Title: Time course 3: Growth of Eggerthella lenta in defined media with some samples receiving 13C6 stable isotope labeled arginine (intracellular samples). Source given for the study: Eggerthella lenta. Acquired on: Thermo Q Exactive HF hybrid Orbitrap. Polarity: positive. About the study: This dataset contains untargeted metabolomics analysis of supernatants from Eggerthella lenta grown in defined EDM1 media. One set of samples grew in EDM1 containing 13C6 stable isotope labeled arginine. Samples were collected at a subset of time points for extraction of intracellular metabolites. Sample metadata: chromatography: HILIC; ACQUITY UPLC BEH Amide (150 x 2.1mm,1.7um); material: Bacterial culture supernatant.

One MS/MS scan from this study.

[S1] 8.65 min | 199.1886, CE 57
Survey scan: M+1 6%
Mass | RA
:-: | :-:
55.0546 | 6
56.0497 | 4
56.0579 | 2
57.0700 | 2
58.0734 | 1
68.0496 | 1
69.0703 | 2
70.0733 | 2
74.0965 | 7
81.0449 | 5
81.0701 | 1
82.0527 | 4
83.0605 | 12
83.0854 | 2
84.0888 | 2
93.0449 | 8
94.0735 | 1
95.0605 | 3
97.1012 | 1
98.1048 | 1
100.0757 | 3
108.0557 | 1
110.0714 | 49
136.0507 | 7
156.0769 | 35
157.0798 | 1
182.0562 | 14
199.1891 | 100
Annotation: Ion formula probably C12H24NO+. The selected precursor is its M+1 isotope peak.
